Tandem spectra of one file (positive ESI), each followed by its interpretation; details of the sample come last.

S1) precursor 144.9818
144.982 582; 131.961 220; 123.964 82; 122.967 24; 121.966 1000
Likely inorganic or metal-containing ion. Confidence 0.80. tR 448 s.

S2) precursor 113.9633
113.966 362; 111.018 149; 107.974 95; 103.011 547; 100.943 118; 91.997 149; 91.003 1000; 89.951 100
Likely inorganic or metal-containing ion. A better scan would help confirm this. Confidence 0.72. tR 452 s.

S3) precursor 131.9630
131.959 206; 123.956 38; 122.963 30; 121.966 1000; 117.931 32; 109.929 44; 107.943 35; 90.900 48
Likely inorganic or metal-containing ion. A better scan would help confirm this. Confidence 0.78. tR 454 s.

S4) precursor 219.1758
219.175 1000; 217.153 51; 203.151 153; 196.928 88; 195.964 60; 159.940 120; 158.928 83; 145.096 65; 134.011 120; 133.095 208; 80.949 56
Ion formula probably C15H23O+. A better scan would help confirm this. tR 457 s.

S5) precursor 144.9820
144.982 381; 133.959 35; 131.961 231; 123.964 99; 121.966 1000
Likely inorganic or metal-containing ion. Confidence 0.80. tR 469 s.

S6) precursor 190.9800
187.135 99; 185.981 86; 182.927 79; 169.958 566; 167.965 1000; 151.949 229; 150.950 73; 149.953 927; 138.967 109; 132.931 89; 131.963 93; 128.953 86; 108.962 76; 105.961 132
Likely inorganic or metal-containing ion. Confidence 0.80. tR 475 s.

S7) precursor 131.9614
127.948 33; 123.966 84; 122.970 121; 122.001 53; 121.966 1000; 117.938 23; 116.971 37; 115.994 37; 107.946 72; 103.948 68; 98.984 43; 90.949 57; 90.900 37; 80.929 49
Likely inorganic or metal-containing ion. A better scan would help confirm this. Confidence 0.72. tR 486 s.

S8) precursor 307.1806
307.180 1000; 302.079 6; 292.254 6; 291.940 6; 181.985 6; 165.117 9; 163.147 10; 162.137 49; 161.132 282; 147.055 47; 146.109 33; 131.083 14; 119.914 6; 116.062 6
Ion formula C20H23N2O+; adduct and structure open. A better scan would help confirm this. Confidence 0.98. tR 496 s.
Peak assignments: 147.055 = C8H7N2O+ loss of C12H16 | 161.132 = C12H17+ loss of C8H6N2O | 307.180 = precursor

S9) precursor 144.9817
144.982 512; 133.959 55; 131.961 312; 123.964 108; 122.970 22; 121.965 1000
Likely inorganic or metal-containing ion. Confidence 0.80. tR 496 s.

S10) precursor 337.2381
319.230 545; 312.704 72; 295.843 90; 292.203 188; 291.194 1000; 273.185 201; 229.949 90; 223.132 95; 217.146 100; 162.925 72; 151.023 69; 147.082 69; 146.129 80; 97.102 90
Likely formula C20H32O4 ([M+H]+, ion C20H33O4+). Confidence 0.77. tR 503 s.
Peak assignments: 97.102 = C7H13+ | 223.132 = C13H19O3+ loss of C7H14O | 273.185 = C18H25O2+ loss of C2H8O2 | 291.194 = C18H27O3+ loss of C2H6O

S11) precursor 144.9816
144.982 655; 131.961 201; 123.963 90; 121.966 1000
Likely inorganic or metal-containing ion. Confidence 0.80. tR 526 s.

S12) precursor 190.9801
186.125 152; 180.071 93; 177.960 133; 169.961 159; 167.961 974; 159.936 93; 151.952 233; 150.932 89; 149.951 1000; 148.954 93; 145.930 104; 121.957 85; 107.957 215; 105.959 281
Likely inorganic or metal-containing ion. Confidence 0.80. tR 526 s.

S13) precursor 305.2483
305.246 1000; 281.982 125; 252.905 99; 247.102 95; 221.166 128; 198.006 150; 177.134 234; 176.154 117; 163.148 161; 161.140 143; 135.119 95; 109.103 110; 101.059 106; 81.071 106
Ion formula probably C20H33O2+. tR 527 s.

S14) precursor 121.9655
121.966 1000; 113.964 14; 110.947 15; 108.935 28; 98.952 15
Likely inorganic or metal-containing ion. A better scan would help confirm this. Confidence 0.78. tR 529 s.

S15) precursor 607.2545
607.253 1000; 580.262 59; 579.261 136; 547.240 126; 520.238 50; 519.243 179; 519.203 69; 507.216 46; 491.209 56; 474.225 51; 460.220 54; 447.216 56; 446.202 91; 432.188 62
Ion formula probably C35H35N4O6+. A better scan would help confirm this. Confidence 0.79. tR 537 s.
Peak assignments: 432.188 = C25H26N3O4+ loss of C10H9NO2 | 460.220 = C27H30N3O4+ loss of C8H5NO2 | 474.225 = C29H32NO5+ loss of C6H3N3O | 491.209 = C30H27N4O3+ loss of C5H8O3 | 519.203 = C31H27N4O4+ loss of C4H8O2 | 579.261 = C34H35N4O5+ loss of CO | 607.253 = precursor

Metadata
Species: Citrus sinensis
MS platform: maXis 4G
Strain: Valencia orange
Extract: ethanol
Material: leaf
Project: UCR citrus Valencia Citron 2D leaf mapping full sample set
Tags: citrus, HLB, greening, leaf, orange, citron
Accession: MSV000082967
